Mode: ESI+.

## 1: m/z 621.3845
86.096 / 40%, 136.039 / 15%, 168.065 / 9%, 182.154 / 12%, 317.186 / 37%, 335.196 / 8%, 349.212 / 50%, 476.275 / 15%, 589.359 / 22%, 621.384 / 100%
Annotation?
Precursor loses CH4O to 589.359. Ranked ion formulas (unconfirmed): C32H53N4O8+ 0.55. If right, neutral C32H52N4O8, [M+H]+. Assuming C32H53N4O8+: assigned ions: 589.359 C31H49N4O7+, 476.275 C25H38N3O6+, 349.212 C19H29N2O4+, 335.196 C18H27N2O4+, 317.186 C18H25N2O3+, 182.154 C11H20NO+, 168.065 C8H10NO3+, 136.039 C7H6NO2+, 86.096 C5H12N+. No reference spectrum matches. Retention time: 316 s.

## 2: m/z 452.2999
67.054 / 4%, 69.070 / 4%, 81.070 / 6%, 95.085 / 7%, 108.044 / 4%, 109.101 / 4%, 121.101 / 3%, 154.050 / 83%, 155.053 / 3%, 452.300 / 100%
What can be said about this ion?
Ion formula probably C25H42NO6+. Confidence 0.63. Retention time: 346 s.
Annotated peaks: 67.054 C5H7+ | 69.070 C5H9+ | 81.070 C6H9+ | 95.085 C7H11+ | 108.044 C6H6NO+ | 109.101 C8H13+ | 154.050 C7H8NO3+ | 452.300 precursor

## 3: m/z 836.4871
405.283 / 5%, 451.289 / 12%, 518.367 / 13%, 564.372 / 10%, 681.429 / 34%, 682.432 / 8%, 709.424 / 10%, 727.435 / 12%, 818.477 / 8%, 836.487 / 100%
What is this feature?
Precursor loses H2O to 818.477. No confident formula. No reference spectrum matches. Retention time: 316 s.

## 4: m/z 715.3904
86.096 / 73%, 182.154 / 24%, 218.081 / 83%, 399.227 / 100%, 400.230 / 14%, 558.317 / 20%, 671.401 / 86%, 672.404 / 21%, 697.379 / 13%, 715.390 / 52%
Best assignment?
Precursor loses H2O to 697.379, CO2 to 671.401. By mass alone: 86.096 C5H12N+. Commonly read as 86.096 (leucine or isoleucine immonium), though other structures fit. Ranked ion formulas (unconfirmed): C37H55N4O10+ 0.46. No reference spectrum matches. Retention time: 295 s.

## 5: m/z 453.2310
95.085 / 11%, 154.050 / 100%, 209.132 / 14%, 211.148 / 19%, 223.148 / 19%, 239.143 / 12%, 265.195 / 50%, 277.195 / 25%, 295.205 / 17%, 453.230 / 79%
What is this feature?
By mass alone: 154.050 C7H8NO3+, 95.085 C7H11+. No confident formula. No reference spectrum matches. Retention time: 351 s.

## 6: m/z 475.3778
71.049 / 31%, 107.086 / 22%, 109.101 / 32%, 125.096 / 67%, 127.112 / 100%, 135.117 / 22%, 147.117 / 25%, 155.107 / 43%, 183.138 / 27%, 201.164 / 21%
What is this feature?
By mass alone: 155.107 C9H15O2+, 147.117 C11H15+, 135.117 C10H15+, 127.112 C8H15O+, 125.096 C8H13O+, 109.101 C8H13+, 107.086 C8H11+, 71.049 C4H7O+. No confident formula. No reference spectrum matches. Retention time: 306 s.

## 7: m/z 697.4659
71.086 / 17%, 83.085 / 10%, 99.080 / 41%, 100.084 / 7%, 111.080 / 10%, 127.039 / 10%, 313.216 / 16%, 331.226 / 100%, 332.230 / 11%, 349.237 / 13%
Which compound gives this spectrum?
By mass alone: 127.039 C6H7O3+, 111.080 C7H11O+, 99.080 C6H11O+, 83.085 C6H11+, 71.086 C5H11+. Ranked ion formulas (unconfirmed): C42H65O8+ 0.50. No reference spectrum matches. Retention time: 376 s.

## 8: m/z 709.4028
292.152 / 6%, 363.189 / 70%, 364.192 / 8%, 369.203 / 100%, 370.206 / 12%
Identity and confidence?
Ranked ion formulas (unconfirmed): C38H58N2NaO9+ 0.33. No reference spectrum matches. Retention time: 287 s.

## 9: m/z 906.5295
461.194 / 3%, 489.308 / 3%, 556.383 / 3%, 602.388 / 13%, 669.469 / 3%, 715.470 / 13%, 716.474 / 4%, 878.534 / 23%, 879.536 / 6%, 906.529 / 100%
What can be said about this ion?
Precursor loses CO to 878.534. No confident formula. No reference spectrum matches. Retention time: 372 s.

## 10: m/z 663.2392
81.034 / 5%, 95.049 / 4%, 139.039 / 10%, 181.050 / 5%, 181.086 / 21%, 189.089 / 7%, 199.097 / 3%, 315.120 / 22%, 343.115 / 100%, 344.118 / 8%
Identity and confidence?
C34H40NaO12+; most likely C17H20O6 as [2M+Na]+. No structure assigned. Another ion of the same compound would help confirm this. Confidence 0.77. Retention time: 287 s.
Annotated peaks: 81.034 C5H5O+ | 139.039 C7H7O3+ | 181.050 C9H9O4+ | 181.086 C10H13O3+ | 189.089 C10H14NaO2+ | 315.120 C16H20NaO5+ | 343.115 C17H20NaO6+

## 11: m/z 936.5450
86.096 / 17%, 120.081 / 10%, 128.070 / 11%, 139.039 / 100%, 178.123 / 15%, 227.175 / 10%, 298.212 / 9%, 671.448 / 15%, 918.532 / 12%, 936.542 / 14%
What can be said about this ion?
By mass alone: 139.039 C7H7O3+, 128.070 C6H10NO2+, 120.081 C8H10N+, 86.096 C5H12N+. Commonly read as 86.096 (leucine or isoleucine immonium), though other structures fit. No confident formula. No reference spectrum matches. Retention time: 358 s.

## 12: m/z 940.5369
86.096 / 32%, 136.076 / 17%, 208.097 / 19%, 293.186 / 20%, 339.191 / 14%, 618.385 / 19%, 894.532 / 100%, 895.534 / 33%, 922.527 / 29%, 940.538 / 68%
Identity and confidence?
Precursor loses H2O to 922.527, CH2O2 to 894.532. By mass alone: 136.076 C8H10NO+, 86.096 C5H12N+. Commonly read as 136.076 (tyrosine immonium), 86.096 (leucine or isoleucine immonium), though other structures fit. No confident formula. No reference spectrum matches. Retention time: 320 s.

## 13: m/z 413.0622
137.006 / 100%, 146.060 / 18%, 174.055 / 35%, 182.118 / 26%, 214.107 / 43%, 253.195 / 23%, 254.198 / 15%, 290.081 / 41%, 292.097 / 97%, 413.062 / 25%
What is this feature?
Ranked ion formulas (unconfirmed): C20H17N2O4S2+ 0.58. If right, neutral C20H16N2O4S2, [M+H]+. Assuming C20H17N2O4S2+: peaks explained: 292.097 C18H14NO3+, 290.081 C18H12NO3+, 174.055 C10H8NO2+, 146.060 C9H8NO+, 137.006 C7H5OS+. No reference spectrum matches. Retention time: 371 s.

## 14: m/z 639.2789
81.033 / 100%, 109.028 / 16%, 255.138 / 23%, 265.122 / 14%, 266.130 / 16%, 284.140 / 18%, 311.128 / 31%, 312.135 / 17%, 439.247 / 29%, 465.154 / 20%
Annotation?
Ranked ion formulas (unconfirmed): C35H43O11+ 0.74. If right, neutral C35H42O11, [M+H]+. Assuming C35H43O11+: peaks explained: 465.154 C26H25O8+, 439.247 C27H35O5+, 311.128 C19H19O4+, 265.122 C18H17O2+, 255.138 C17H19O2+, 109.028 C6H5O2+, 81.033 C5H5O+. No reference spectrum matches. Retention time: 357 s.

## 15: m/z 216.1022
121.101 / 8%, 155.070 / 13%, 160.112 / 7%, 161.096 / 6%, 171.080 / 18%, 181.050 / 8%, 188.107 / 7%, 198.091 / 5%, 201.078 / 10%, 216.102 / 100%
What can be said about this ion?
Ion formula probably C13H14NO2+. Confidence 0.78. Retention time: 308 s.
Annotated peaks: 160.112 C11H14N+ (loss of C2O2) | 161.096 C11H13O+ (loss of C2HNO) | 171.080 C12H11O+ (loss of CH3NO) | 188.107 C12H14NO+ (loss of CO) | 198.091 C13H12NO+ (loss of H2O) | 201.078 C12H11NO2+• | 216.102 precursor

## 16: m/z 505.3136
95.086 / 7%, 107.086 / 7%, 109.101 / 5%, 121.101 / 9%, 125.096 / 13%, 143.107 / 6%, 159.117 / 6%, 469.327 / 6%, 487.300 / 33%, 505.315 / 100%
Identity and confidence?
C27H46NaO7+; most likely C27H46O7 as [M+Na]+. No structure assigned. Likely class: Steroids and steroid derivatives. Confidence 0.92. Retention time: 288 s.
Annotated peaks: 95.086 C7H11+ | 107.086 C8H11+ | 109.101 C8H13+ | 125.096 C8H13O+ | 143.107 C8H15O2+ | 159.117 C12H15+ | 505.315 precursor

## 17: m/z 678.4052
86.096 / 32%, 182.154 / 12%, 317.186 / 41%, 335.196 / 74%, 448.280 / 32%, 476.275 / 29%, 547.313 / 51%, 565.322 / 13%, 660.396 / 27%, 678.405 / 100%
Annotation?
Precursor loses H2O to 660.396. By mass alone: 86.096 C5H12N+. Commonly read as 86.096 (leucine or isoleucine immonium), though other structures fit. No confident formula. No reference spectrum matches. Retention time: 302 s.

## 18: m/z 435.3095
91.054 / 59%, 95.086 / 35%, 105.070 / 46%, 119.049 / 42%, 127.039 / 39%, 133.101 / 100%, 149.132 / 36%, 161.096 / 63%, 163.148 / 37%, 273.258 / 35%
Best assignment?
Ion formula probably C26H43O5+. Confidence 0.61. Retention time: 299 s.
Annotated peaks: 91.054 C7H7+ | 95.086 C7H11+ | 105.070 C8H9+ | 119.049 C8H7O+ | 127.039 C6H7O3+ | 133.101 C10H13+ | 149.132 C11H17+ | 161.096 C11H13O+ | 163.148 C12H19+ | 273.258 C20H33+

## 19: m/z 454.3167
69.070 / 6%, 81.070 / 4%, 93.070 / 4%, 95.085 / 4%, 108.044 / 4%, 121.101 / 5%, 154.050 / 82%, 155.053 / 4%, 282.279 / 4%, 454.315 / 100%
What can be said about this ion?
Ion formula probably C25H44NO6+. Another ion of the same compound would help confirm this. Confidence 0.62. Retention time: 368 s.
Annotated peaks: 69.070 C5H9+ | 81.070 C6H9+ | 93.070 C7H9+ | 95.085 C7H11+ | 108.044 C6H6NO+ | 154.050 C7H8NO3+ | 282.279 C18H36NO+ | 454.315 precursor

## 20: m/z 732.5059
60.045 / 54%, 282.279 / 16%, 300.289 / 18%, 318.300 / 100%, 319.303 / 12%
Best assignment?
By mass alone: 60.045 C2H6NO+. Ranked ion formulas (unconfirmed): C42H70NO9+ 0.13. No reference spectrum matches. Retention time: 358 s.

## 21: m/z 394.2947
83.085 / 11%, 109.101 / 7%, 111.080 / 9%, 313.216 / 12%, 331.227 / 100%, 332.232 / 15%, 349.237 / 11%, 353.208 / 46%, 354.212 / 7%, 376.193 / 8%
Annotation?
C23H40NO4+; most likely C23H36O4 as [M+NH4]+. No structure assigned. Confidence 0.76. Retention time: 375 s.
Annotated peaks: 83.085 C6H11+ | 109.101 C8H13+ | 111.080 C7H11O+ | 313.216 C21H29O2+ (loss of C2H11NO2) | 331.227 C21H31O3+ (loss of C2H9NO) | 349.237 C21H33O4+ (loss of C2H7N)

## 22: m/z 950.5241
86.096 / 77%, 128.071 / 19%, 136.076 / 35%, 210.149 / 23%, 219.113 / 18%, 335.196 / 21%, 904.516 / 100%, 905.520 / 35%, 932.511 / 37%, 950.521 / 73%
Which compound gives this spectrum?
By mass alone: 136.076 C8H10NO+, 128.071 C6H10NO2+, 86.096 C5H12N+. Commonly read as 136.076 (tyrosine immonium), 86.096 (leucine or isoleucine immonium), though other structures fit. No confident formula. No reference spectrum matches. Retention time: 298 s.

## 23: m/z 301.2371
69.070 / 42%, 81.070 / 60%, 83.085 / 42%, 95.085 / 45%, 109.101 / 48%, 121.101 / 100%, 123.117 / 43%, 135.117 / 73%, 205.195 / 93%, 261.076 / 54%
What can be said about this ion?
C17H33O4+; most likely C17H32O4 as [M+H]+. No structure assigned. Confidence 0.90. Retention time: 375 s.
Annotated peaks: 69.070 C5H9+ | 81.070 C6H9+ | 83.085 C6H11+ | 95.085 C7H11+ | 109.101 C8H13+ | 123.117 C9H15+ | 135.117 C10H15+ | 205.195 C15H25+ (loss of C2H8O4)

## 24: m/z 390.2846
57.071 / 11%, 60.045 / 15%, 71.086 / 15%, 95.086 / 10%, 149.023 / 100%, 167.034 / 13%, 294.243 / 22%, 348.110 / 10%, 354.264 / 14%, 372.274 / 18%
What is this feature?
Ion formula probably C20H40NO6+. Confidence 0.68. Retention time: 289 s.
Annotated peaks: 57.071 C4H9+ | 60.045 C2H6NO+ | 71.086 C5H11+ | 95.086 C7H11+ | 149.023 C8H5O3+ | 167.034 C8H7O4+ | 294.243 C18H32NO2+ (loss of C2H8O4) | 354.264 C20H36NO4+ (loss of 2 H2O) | 372.274 C20H38NO5+ (loss of H2O)
Candidates for C20H39NO6 [M+H]+, with the chance of each: O=C(CCCCO)CCCCCCCCCC(O)C1NC(CO)C(O)C1O (in silico): 0.09 | sphingofungin B, CCCCCCC(O)CCCCCCC=CC(O)C(O)C(O)C(N)C(=O)O: 0.04 | something else: 0.87

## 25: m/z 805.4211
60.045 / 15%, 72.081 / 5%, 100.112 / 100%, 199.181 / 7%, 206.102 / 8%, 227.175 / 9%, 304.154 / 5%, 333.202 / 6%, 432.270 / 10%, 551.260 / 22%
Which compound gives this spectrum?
By mass alone: 100.112 C6H14N+, 72.081 C4H10N+, 60.045 C2H6NO+. No confident formula. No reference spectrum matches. Retention time: 346 s.

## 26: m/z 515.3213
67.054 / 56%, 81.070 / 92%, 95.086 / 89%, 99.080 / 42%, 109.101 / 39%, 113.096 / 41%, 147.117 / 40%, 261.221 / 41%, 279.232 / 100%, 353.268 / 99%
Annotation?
Ion formula probably C27H47O9+. Confidence 0.59. Retention time: 341 s.
Annotated peaks: 67.054 C5H7+ | 81.070 C6H9+ | 95.086 C7H11+ | 99.080 C6H11O+ | 109.101 C8H13+ | 113.096 C7H13O+ | 147.117 C11H15+ | 261.221 C18H29O+ | 279.232 C18H31O2+ | 353.268 C21H37O4+

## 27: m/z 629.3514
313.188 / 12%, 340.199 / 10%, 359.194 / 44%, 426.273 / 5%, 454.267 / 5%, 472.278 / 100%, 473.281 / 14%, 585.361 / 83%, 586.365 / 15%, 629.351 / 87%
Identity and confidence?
C31H50N4NaO8+; most likely C31H50N4O8 as [M+Na]+. No structure assigned. Confidence 0.85. Retention time: 304 s.
Annotated peaks: 313.188 C17H26N2NaO2+ | 340.199 C18H27N3NaO2+ | 426.273 C23H37N3NaO3+ | 454.267 C24H37N3NaO4+ | 472.278 C24H39N3NaO5+ | 585.361 C30H50N4NaO6+ (loss of CO2) | 629.351 precursor

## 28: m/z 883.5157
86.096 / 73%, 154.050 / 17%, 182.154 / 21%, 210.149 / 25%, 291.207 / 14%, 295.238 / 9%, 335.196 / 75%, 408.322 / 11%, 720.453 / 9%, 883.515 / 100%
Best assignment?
By mass alone: 154.050 C7H8NO3+, 86.096 C5H12N+. Commonly read as 86.096 (leucine or isoleucine immonium), though other structures fit. No confident formula. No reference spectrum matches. Retention time: 309 s.

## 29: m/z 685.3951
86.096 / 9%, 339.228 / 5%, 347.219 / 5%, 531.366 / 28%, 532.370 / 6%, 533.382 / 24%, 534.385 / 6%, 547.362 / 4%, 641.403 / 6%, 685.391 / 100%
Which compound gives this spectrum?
By mass alone: 86.096 C5H12N+. Commonly read as 86.096 (leucine or isoleucine immonium), though other structures fit. No confident formula. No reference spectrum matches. Retention time: 357 s.

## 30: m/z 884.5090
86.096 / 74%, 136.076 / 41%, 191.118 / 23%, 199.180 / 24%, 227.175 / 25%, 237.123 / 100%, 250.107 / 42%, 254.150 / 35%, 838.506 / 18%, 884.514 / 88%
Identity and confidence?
By mass alone: 136.076 C8H10NO+, 86.096 C5H12N+. Commonly read as 136.076 (tyrosine immonium), 86.096 (leucine or isoleucine immonium), though other structures fit. No confident formula. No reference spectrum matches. Retention time: 363 s.

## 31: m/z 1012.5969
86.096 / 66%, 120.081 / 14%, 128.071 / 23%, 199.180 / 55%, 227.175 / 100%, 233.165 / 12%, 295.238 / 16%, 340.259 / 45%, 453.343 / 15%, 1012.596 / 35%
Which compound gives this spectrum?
By mass alone: 128.071 C6H10NO2+, 120.081 C8H10N+, 86.096 C5H12N+. Commonly read as 86.096 (leucine or isoleucine immonium), though other structures fit. No confident formula. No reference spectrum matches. Retention time: 358 s.

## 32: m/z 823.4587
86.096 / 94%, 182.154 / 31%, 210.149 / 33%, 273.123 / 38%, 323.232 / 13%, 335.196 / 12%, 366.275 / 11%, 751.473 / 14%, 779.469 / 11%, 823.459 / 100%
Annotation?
Precursor loses CO2 to 779.469. By mass alone: 86.096 C5H12N+. Commonly read as 86.096 (leucine or isoleucine immonium), though other structures fit. No confident formula. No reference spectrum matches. Retention time: 294 s.

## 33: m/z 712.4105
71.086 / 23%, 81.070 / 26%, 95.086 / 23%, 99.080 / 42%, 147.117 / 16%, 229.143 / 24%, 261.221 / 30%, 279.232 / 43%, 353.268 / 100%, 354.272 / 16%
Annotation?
C33H62NO15+; most likely C33H58O15 as [M+NH4]+. No structure assigned. Confidence 0.89. Retention time: 319 s.
Annotated peaks: 71.086 C5H11+ | 81.070 C6H9+ | 95.086 C7H11+ | 99.080 C6H11O+ | 147.117 C11H15+ | 229.143 C12H21O4+ | 261.221 C18H29O+ | 279.232 C18H31O2+ | 353.268 C21H37O4+

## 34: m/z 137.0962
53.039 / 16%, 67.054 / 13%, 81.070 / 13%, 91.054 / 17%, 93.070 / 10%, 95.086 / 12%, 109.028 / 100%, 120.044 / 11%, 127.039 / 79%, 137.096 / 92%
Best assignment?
Ion formula C9H13O+; adduct and structure open. Retention time: 298 s.

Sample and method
Organism or sample type: Alternaria
Mass spectrometer: Q Exactive
Sample metadata: time: 3 weeks; material: fungal culture extract; extract: ethyl acetate; method: C18 reverse phase, positive ESI, Q Exactive
Dataset: Chemical and Genetic Fungal Diversity
Keywords: LCMS, ALTERNARIA
MassIVE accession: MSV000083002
